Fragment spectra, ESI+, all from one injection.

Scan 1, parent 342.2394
strong (>30%): 70.065 [C4H8N+] 86.096 [C5H12N+] 116.070 [C5H10NO2+]
medium (5-30%): 72.081 [C4H10N+] 84.081 [C5H10N+] 110.071 [C5H8N3+] 129.102 [C6H13N2O+] 164.107 [C10H14NO+ (C7H18N2O3 lost)] 199.180 [C11H23N2O+ (C6H9NO3 lost)] 227.175 [C12H23N2O2+ (C5H9NO2 lost)] 323.196 324.159
weak (<5%): 82.065 [C5H8N+] 120.081 [C8H10N+] 136.076 [C8H10NO+] 166.123 [C10H16NO+ (C7H16N2O3 lost)]
Call: [M+H]+ of C17H31N3O4; a weak lead is Ile-Ile-Pro, CCC(C)C(N)C(=O)NC(C(=O)N1CCCC1C(=O)O)C(C)CC or something close to it. Estimated probability 0.52. Retention 148 s.
Possible structures for C17H31N3O4 [M+H]+ (probability): 24% Ile-Ile-Pro, CCC(C)C(N)C(=O)NC(C(=O)N1CCCC1C(=O)O)C(C)CC | 8% Ile-Leu-Pro, CCC(C)C(N)C(=O)NC(CC(C)C)C(=O)N1CCCC1C(=O)O | 5% Leu-Ile-Pro, CCC(C)C(NC(=O)C(N)CC(C)C)C(=O)N1CCCC1C(=O)O | 5% Leu-Leu-Pro, CC(C)CC(N)C(=O)NC(CC(C)C)C(=O)N1CCCC1C(=O)O | 58% something else

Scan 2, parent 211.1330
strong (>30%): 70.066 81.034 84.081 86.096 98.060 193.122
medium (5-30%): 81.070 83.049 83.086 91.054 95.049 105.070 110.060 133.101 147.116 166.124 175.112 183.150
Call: Precursor loses H2O to 193.122, 2 H2O to 175.112, CH2O2 + H2O to 147.116. Small ions: 147.116 C11H15+, 133.101 C10H13+, 105.070 C8H9+, 95.049 C6H7O+, 91.054 C7H7+, 86.096 C5H12N+, 83.086 C6H11+, 83.049 C5H7O+, 81.070 C6H9+, 81.034 C5H5O+. Often a marker: 86.096 (leucine or isoleucine immonium); isomers are possible. Retention 149 s.

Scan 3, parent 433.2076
strong (>30%): 70.065 [C4H8N+] 84.081 [C5H10N+] 86.096 [C5H12N+] 129.102 [C6H13N2O+] 141.102 [C7H13N2O+]
medium (5-30%): 72.081 [C4H10N+] 74.060 [C3H8NO+] 104.052 110.071 [C5H8N3+] 120.081 [C8H10N+] 132.081 [C9H10N+] 159.092 [C10H11N2+] 185.166 186.054 [C11H8NO2+] 187.087 [C11H11N2O+] 201.124 [C9H17N2O3+] 219.133 [C9H19N2O4+] 272.176 [C16H22N3O+ (C5H7NO5 lost)]
Call: [M+H]+ of C21H28N4O6; a weak lead is CCC(C)C(N)C(=O)NC(Cc1c[nH]c2ccccc12)C(=O)NC(CC(=O)O)C(=O)O or something close to it. Likely class: Polypeptides. Estimated probability 0.52. Retention 149 s.
Possible structures for C21H28N4O6 [M+H]+ (probability): 34% CCC(C)C(N)C(=O)NC(Cc1c[nH]c2ccccc12)C(=O)NC(CC(=O)O)C(=O)O | 17% CC(C)CC(N)C(=O)NC(Cc1c[nH]c2ccccc12)C(=O)NC(CC(=O)O)C(=O)O | 49% something else

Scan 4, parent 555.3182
strong (>30%): 100.076 [C5H10NO+] 555.319 [C30H43N4O6+ (precursor)]
medium (5-30%): 70.065 [C4H8N+] 84.081 [C5H10N+] 86.097 [C5H12N+] 99.092 [C5H11N2+] 129.102 [C6H13N2O+] 155.118 [C8H15N2O+] 171.149 [C9H19N2O+] 225.091 [C15H13O2+] 421.213 [C25H29N2O4+ (C5H14N2O2 lost)] 537.306 [C30H41N4O5+ (H2O lost)]
Call: Tentative composition C30H43N4O6+. This scan alone may not settle the call. Estimated probability 0.69. Retention 149 s.

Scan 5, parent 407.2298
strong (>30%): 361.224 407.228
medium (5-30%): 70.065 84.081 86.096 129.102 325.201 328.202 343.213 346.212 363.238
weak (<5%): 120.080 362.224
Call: Precursor loses CH2O2 to 361.224, CH2O2 + H2O to 343.213. Small ions: 129.102 C6H13N2O+, 120.080 C8H10N+, 86.096 C5H12N+, 84.081 C5H10N+, 70.065 C4H8N+. Often a marker: 84.081 (lysine or pipecolate immonium); isomers are possible. Formula candidates: C20H31N4O5+ (score 0.17, explains 93%). Retention 149 s.

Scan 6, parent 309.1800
strong (>30%): 309.181 [C16H25N2O4+ (precursor)]
medium (5-30%): 70.065 [C4H8N+] 72.081 [C4H10N+] 84.081 [C5H10N+] 86.096 [C5H12N+] 129.102 [C6H13N2O+ (C10H12O3 lost)] 134.060 [C8H8NO+ (C8H17NO3 lost)] 209.128 [C11H17N2O2+ (C5H8O2 lost)]
weak (<5%): 55.055 [C4H7+] 101.059 [C5H9O2+] 110.071 116.071 [C5H10NO2+ (C11H15NO2 lost)] 130.086 [C6H12NO2+ (C10H13NO2 lost)] 137.046 147.092 [C9H11N2+ (C7H14O4 lost)] 151.039 [C8H7O3+ (C8H18N2O lost)] 173.052 177.055 [C10H9O3+ (C6H16N2O lost)]
Call: Tentative composition C16H25N2O4+. This scan alone may not settle the call. Estimated probability 0.73. Retention 150 s.

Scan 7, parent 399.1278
strong (>30%): 399.127 [C17H20N4NaO6+ (precursor)]
medium (5-30%): 70.065 [C4H8N+] 72.081 [C4H10N+] 84.081 [C5H10N+] 86.096 [C5H12N+] 110.071 [C5H8N3+] 116.070 [C5H10NO2+] 129.102 [C6H13N2O+] 279.085 356.121 [C16H19N3NaO5+ (HNCO lost)]
weak (<5%): 84.044 [C4H6NO+] 134.059 [C8H8NO+] 150.055 [C8H8NO2+] 156.076 [C6H10N3O2+] 157.061 [C6H9N2O3+] 178.050 [C9H8NO3+] 284.198 382.099
Call: Tentatively Riboflavin, Cc1cc2nc3c(=O)[nH]c(=O)nc-3n(CC(O)C(O)C(O)CO)c2cc1C (C17H20N4O6, [M+Na]+). Estimated probability 0.69. Retention 150 s.
Possible structures for C17H20N4O6 [M+Na]+ (probability): 69% Riboflavin, Cc1cc2nc3c(=O)[nH]c(=O)nc-3n(CC(O)C(O)C(O)CO)c2cc1C | 31% something else

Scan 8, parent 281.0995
strong (>30%): 281.099 [C10H21N2O3S2+ (precursor)]
medium (5-30%): 70.065 [C4H8N+] 84.081 [C5H10N+ (C5H11NO3S2 lost)] 86.096 [C5H12N+ (C5H9NO3S2 lost)] 120.081 [C8H10N+ (C2H11NO3S2 lost)] 130.065 [C9H8N+ (CH13NO3S2 lost)] 180.102 [C10H14NO2+ (H7NOS2 lost)]
weak (<5%): 72.081 [C4H10N+] 74.060 [C3H8NO+] 100.075 [C5H10NO+ (C5H11NO2S2 lost)] 121.084 123.044 [C7H7O2+ (C3H14N2OS2 lost)] 152.070 [C8H10NO2+ (C2H11NOS2 lost)] 166.086 [C9H12NO2+ (CH9NOS2 lost)] 167.107 [C10H15O2+ (H6N2OS2 lost)] 220.133 220.170 263.140
Call: Tentative composition C10H21N2O3S2+. The call may need more than this one scan. Estimated probability 0.64. Retention 151 s.
Possible structures for C10H20N2O3S2 [M+H]+ (probability): 41% H-met-met-oh, CSCCC(N)C(=O)NC(CCSC)C(=O)O | 59% something else

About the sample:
Species: Mus musculus
Acquired on: Q Exactive
Study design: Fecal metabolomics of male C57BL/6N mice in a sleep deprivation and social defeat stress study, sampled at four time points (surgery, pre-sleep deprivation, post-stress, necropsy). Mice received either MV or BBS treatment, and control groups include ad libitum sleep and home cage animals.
Sample metadata: strain: C57BL/6N; sleep: sleep deprivation; latitude and longitude as deposited: 42.06 N, 87.67 W; material: stool; treatment: MV; extract: methanol-water (1:1); time: post stress; method: C18 reverse phase, positive mode, Q Exactive
Data set: ONR Primary - Stool
